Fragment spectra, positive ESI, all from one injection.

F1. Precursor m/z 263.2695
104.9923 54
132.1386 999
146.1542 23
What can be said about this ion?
Tentative composition C14H35N2O2+. Estimated probability 0.74. Retention 1816 s.

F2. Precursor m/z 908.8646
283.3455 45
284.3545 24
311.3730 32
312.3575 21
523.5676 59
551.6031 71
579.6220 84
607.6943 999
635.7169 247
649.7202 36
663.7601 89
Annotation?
Tentative composition C57H114NO6+. Retention 1822 s.

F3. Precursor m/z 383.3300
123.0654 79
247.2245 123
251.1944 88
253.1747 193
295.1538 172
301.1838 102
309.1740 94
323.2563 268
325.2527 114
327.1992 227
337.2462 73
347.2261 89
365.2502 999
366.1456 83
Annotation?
Tentative composition C27H43O+. A better scan would help confirm this. Retention 1859 s.

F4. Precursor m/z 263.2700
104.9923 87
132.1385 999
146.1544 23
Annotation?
Tentative composition C14H35N2O2+. Estimated probability 0.74. Retention 1871 s.

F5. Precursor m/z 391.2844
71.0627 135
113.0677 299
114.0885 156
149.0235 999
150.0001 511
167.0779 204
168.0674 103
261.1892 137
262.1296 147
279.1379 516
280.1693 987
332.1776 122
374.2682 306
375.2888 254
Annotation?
Tentative composition C24H39O4+. Retention 1874 s.

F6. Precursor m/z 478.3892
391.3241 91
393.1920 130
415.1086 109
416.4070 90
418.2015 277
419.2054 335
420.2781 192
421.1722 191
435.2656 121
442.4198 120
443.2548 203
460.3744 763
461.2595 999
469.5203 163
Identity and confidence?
Tentative composition C29H52NO4+. Retention 1890 s.

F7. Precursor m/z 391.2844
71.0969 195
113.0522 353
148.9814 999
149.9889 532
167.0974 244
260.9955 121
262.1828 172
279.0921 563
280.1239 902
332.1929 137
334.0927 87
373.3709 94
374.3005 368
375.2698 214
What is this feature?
Composition C24H39O4+; not identified further. A better scan would help confirm this. Some main peaks are unassigned, so the spectrum may be mixed. Retention 1901 s.

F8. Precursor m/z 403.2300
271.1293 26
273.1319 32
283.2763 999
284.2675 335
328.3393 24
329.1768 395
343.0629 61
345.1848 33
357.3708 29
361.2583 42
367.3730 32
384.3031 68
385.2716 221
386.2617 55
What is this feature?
Tentative composition C20H35O8+. A better scan would help confirm this. Retention 1921 s.

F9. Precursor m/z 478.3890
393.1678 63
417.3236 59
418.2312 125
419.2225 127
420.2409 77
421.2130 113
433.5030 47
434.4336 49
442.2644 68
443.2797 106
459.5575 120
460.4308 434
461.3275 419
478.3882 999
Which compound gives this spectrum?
Tentative composition C29H52NO4+. A better scan would help confirm this. Retention 1933 s.

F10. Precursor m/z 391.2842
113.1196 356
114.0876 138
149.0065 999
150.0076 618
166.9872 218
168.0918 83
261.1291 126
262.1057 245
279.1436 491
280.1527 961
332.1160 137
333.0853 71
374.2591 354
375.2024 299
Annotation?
Tentative composition C24H39O4+. A better scan would help confirm this. Some main peaks are unassigned, so the spectrum may be mixed. Retention 1935 s.

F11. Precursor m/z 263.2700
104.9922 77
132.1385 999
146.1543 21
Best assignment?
Tentative composition C14H35N2O2+. Estimated probability 0.74. Retention 1940 s.

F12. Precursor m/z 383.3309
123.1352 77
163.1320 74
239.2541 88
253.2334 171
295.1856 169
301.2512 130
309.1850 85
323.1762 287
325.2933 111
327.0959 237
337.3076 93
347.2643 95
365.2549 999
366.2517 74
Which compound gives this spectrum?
Tentative composition C27H43O+. A better scan would help confirm this. Retention 1942 s.

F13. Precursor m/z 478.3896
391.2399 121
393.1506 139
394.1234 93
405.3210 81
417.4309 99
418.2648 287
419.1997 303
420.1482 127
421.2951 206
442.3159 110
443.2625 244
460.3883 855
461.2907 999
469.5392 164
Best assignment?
Tentative composition C29H52NO4+. A better scan would help confirm this. Retention 1962 s.

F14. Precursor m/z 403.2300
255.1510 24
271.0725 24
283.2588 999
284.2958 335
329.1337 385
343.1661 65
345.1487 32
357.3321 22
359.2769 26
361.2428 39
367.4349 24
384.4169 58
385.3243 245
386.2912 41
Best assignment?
Tentative composition C20H35O8+. A better scan would help confirm this. Retention 1981 s.

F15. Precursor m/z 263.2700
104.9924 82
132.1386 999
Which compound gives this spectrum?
Tentative composition C14H35N2O2+. Estimated probability 0.74. Retention 1993 s.

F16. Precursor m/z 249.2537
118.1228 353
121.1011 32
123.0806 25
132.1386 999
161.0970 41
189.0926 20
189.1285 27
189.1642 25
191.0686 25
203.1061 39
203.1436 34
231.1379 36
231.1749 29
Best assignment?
Low-mass fragments fit 132.1386 C7H18NO+, 118.1228 C6H16NO+. Retention 1997 s.

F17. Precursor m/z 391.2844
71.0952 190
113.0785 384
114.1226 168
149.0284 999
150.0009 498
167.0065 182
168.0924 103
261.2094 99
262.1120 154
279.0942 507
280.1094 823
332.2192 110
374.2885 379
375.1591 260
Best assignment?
Tentative composition C24H39O4+. Some main peaks are unassigned, so the spectrum may be mixed. Retention 2013 s.

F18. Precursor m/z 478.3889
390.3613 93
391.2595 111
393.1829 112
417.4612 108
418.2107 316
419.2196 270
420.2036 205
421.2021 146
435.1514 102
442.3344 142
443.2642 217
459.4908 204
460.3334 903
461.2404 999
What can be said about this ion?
Tentative composition C29H52NO4+. A better scan would help confirm this. Retention 2015 s.

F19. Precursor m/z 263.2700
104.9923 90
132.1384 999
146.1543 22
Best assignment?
Tentative composition C14H35N2O2+. Estimated probability 0.74. Retention 2028 s.

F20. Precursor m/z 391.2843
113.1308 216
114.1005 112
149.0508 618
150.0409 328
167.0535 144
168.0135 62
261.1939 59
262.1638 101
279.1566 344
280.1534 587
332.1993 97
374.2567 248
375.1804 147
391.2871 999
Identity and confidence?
Composition C24H39O4+; not identified further. A better scan would help confirm this. Some main peaks are unassigned, so the spectrum may be mixed. Retention 2039 s.

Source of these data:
Acquired on: LTQ Velos ETD
Run type: pooled QC
Method: LC-MS/MS lipidomics, positive mode
Data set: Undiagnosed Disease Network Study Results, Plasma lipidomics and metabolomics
